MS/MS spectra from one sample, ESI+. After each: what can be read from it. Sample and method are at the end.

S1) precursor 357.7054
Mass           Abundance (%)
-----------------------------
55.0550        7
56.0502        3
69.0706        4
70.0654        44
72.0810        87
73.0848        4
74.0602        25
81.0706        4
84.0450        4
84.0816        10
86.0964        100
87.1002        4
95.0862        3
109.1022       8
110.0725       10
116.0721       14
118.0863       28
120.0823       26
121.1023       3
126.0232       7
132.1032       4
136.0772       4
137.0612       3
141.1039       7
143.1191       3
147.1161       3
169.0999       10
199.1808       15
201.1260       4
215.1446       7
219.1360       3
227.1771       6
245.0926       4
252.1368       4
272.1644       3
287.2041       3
Low-mass fragments fit 118.0863 C5H12NO2+, 109.1022 C8H13+, 86.0964 C5H12N+, 84.0816 C5H10N+, 74.0602 C3H8NO+, 72.0810 C4H10N+, 70.0654 C4H8N+, 55.0550 C4H7+. Eluted at 151 s.

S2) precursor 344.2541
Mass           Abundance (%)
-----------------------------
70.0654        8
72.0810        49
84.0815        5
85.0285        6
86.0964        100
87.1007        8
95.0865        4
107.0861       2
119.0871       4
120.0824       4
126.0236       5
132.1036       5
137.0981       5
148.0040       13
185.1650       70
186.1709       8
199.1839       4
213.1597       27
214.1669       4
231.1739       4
Tentatively Val-Leu-Ile, CCC(C)C(NC(=O)C(CC(C)C)NC(=O)C(N)C(C)C)C(=O)O or a related isomer (C17H33N3O4, [M+H]+). Class: Polypeptides. Eluted at 150 s.
Fragment ions: 70.0654 = C4H8N+ | 72.0810 = C4H10N+ | 84.0815 = C5H10N+ | 85.0285 = C4H5O2+ | 86.0964 = C5H12N+ | 95.0865 = C7H11+ | 185.1650 = C10H21N2O+ loss of C7H13NO3 | 213.1597 = C11H21N2O2+ loss of C6H13NO2 | 231.1739 = C16H23O+ loss of CH11N3O3
Chance of each structure for C17H33N3O4 [M+H]+: Val-Ile-Ile, CCC(C)C(NC(=O)C(NC(=O)C(N)C(C)C)C(C)CC)C(=O)O 6% | Val-Ile-Leu, CCC(C)C(NC(=O)C(N)C(C)C)C(=O)NC(CC(C)C)C(=O)O 4% | Val-Leu-Ile, CCC(C)C(NC(=O)C(CC(C)C)NC(=O)C(N)C(C)C)C(=O)O 3% | other 87%

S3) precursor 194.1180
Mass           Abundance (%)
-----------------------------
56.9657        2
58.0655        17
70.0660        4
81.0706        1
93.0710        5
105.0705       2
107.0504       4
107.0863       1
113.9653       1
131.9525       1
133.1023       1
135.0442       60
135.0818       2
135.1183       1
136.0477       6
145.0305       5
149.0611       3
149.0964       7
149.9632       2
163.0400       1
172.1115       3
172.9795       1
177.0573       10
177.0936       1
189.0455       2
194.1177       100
C11H16NO2+; most likely C11H15NO2 as [M+H]+. No structure assigned. Eluted at 150 s.
Fragment ions: 58.0655 = C3H8N+ loss of C8H8O2 | 70.0660 = C4H8N+ loss of C7H8O2 | 93.0710 = C7H9+ loss of C4H7NO2 | 135.0442 = C8H7O2+ loss of C3H9N | 149.0964 = C10H13O+ loss of CH3NO | 194.1177 = C11H16NO2+ precursor

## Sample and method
Sample origin: Mus musculus
Instrument: Q-Exactive
Preparation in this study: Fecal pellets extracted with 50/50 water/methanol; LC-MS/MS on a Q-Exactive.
Extract: 50/50 water/methanol
Cage: 4
Genotype: LDLR knockout
Material: feces
Time: collection 7
Latitude and longitude as deposited: 32.84 N, 117.26 W
Medium: high-fat diet
Dose: 8 weeks
Treatment: room air control
Setting: On counter
Study: Mouse Fecal Metabolites
Keywords: Mouse, Fecal, Feces
